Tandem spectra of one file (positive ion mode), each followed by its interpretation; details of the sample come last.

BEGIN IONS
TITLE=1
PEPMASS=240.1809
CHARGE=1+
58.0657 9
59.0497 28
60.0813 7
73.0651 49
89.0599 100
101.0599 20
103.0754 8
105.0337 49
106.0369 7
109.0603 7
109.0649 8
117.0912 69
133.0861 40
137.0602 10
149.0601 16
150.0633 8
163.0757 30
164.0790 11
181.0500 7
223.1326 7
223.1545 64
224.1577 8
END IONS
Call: [M+NH4]+ of C10H22O5; best candidate, uncertain: Tetraglyme, COCCOCCOCCOCCOC. Elutes at 129 s.
Candidates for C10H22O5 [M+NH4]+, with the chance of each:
  0.57 Tetraglyme, COCCOCCOCCOCCOC
  0.04 1-(2-methoxyethoxymethoxy)-4-(methoxymethoxy)butane, COCCOCOCCCCOCOC
  0.39 none of these
Annotated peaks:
  m/z 59.0497 C3H7O+
  m/z 73.0651 C4H9O+
  m/z 89.0599 C4H9O2+
  m/z 101.0599 C5H9O2+
  m/z 103.0754 C5H11O2+
  m/z 109.0649 C7H9O+
  m/z 117.0912 C6H13O2+
  m/z 223.1545 C10H23O5+

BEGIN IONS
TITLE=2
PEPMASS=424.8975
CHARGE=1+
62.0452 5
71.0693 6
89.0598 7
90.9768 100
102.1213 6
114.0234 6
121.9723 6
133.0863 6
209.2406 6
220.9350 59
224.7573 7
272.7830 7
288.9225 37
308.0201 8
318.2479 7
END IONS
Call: Low-mass fragments fit 133.0863 C6H13O3+, 89.0598 C4H9O2+. No confident formula. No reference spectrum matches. Elutes at 310 s.

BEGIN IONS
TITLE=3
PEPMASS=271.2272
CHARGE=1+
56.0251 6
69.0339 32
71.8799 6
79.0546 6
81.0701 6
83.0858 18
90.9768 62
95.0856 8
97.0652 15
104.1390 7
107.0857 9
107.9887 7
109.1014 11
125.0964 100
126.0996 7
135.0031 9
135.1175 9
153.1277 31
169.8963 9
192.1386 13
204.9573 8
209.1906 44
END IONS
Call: Ion formula probably C16H31O3+. Elutes at 312 s.
Candidates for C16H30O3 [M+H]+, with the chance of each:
  0.35 7-(2-hydroxyethoxy)-2,4,7,9-tetramethyldec-5-yn-4-ol, CC(C)CC(C)(O)C#CC(C)(CC(C)C)OCCO
  0.03 COCOC(CCC(C)C1CCC(=O)C1C)C(C)C
  0.62 none of these
Annotated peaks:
  m/z 69.0339 C4H5O+
  m/z 79.0546 C6H7+
  m/z 81.0701 C6H9+
  m/z 83.0858 C6H11+
  m/z 95.0856 C7H11+
  m/z 97.0652 C6H9O+
  m/z 107.0857 C8H11+
  m/z 109.1014 C8H13+
  m/z 125.0964 C8H13O+
  m/z 135.1175 C10H15+
  m/z 153.1277 C10H17O+
  m/z 209.1906 C14H25O+

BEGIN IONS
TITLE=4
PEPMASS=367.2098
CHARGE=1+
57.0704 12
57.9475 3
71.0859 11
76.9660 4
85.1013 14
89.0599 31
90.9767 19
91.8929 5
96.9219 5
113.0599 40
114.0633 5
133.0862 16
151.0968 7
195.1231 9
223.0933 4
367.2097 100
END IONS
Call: Low-mass fragments fit 151.0968 C6H15O4+, 133.0862 C6H13O3+, 113.0599 C6H9O2+, 89.0599 C4H9O2+, 85.1013 C6H13+, 71.0859 C5H11+, 57.0704 C4H9+. Possible markers: 133.0862 (polyethylene glycol unit), 89.0599 (polyethylene glycol unit). No confident formula. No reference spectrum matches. Elutes at 335 s.

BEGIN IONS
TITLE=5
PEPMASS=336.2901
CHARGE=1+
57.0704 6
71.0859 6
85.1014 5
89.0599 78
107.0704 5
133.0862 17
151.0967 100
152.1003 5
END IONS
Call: Ion formula probably C21H38NO2+. A better scan would help confirm this. Some main peaks are unassigned, so the spectrum may be mixed. Elutes at 348 s.

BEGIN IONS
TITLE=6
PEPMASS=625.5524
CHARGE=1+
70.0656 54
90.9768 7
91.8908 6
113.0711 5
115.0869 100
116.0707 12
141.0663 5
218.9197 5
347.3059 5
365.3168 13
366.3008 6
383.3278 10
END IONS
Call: Ion C37H73N2O5+, likely [M+H]+ of C37H72N2O5; structure open. Likely class: Carboxylic acids and derivatives. Elutes at 378 s.
Candidates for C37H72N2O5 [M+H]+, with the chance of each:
  0.19 Ornithine-containing lipid, CC(C)CCCCCCCCCCCC(=O)OC(CCCCCCCCCCCC(C)C)CC(=O)NC(CCCN)C(=O)O
  0.05 CCCCCCCCCCCCCCC(CC(=O)NC(CCCN)C(=O)O)OC(=O)CCCCCCCCCCCC(C)C (in silico)
  0.76 none of these
Annotated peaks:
  m/z 70.0656 C4H8N+
  m/z 113.0711 C5H9N2O+
  m/z 115.0869 C5H11N2O+
  m/z 116.0707 C5H10NO2+
  m/z 141.0663 C6H9N2O2+
  m/z 365.3168 C22H41N2O2+
  m/z 366.3008 C22H40NO3+
  m/z 383.3278 C22H43N2O3+

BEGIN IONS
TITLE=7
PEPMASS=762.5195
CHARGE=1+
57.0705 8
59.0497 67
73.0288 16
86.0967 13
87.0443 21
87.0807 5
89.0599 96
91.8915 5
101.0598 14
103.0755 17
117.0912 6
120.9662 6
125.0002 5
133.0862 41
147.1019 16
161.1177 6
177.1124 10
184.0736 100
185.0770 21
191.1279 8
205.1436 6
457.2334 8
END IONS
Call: Low-mass fragments fit 161.1177 C8H17O3+, 147.1019 C7H15O3+, 133.0862 C6H13O3+, 117.0912 C6H13O2+, 103.0755 C5H11O2+, 101.0598 C5H9O2+, 89.0599 C4H9O2+, 87.0807 C5H11O+, 87.0443 C4H7O2+, 86.0967 C5H12N+, 73.0288 C3H5O2+, 59.0497 C3H7O+, 57.0705 C4H9+. Possible markers: 133.0862 (polyethylene glycol unit), 89.0599 (polyethylene glycol unit). No confident formula. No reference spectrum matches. Elutes at 409 s.

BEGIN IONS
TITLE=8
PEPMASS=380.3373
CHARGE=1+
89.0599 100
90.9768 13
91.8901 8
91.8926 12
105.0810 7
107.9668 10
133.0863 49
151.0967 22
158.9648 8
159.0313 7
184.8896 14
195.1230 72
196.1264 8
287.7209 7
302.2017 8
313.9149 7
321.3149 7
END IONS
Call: [M+NH4]+ of C20H42O5; probably 3,6,9,12-Tetraoxatetracosan-1-ol, CCCCCCCCCCCCOCCOCCOCCOCCO or a near isomer. Likely class: Organooxygen compounds. A better scan would help confirm this. Elutes at 417 s.
Candidates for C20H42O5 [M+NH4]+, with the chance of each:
  0.29 3,6,9,12-Tetraoxatetracosan-1-ol, CCCCCCCCCCCCOCCOCCOCCOCCO
  0.10 2-[2-[2-(2-dodecan-2-yloxyethoxy)ethoxy]ethoxy]ethanol, CCCCCCCCCCC(C)OCCOCCOCCOCCO
  0.05 2-[2-[2-(2-dodecan-3-yloxyethoxy)ethoxy]ethoxy]ethanol, CCCCCCCCCC(CC)OCCOCCOCCOCCO
  0.56 none of these
Annotated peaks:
  m/z 151.0967 C6H15O4+
  m/z 195.1230 C8H19O5+

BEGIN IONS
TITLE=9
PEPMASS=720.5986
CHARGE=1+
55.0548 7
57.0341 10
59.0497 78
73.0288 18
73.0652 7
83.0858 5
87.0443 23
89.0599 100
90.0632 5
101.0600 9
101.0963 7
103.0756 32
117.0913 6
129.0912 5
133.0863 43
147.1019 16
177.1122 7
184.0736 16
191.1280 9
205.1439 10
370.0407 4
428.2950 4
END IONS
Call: Ranked ion formulas (unconfirmed): C40H82NO9+ 0.79. Assuming C40H82NO9+: main product ions: 205.1439 C10H21O4+, 191.1280 C9H19O4+, 147.1019 C7H15O3+, 129.0912 C7H13O2+, 117.0913 C6H13O2+, 103.0756 C5H11O2+, 101.0963 C6H13O+, 101.0600 C5H9O2+, 87.0443 C4H7O2+, 83.0858 C6H11+, 73.0652 C4H9O+, 73.0288 C3H5O2+, 59.0497 C3H7O+, 57.0341 C3H5O+, 55.0548 C4H7+. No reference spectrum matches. Elutes at 424 s.

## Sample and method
Instrument: Q Exactive
Method: C18 positive mode DDA Q Exactive
Run type: blank
Dataset: Maternal Infant Mouse Antibiotics
Keywords: antibiotics, milk
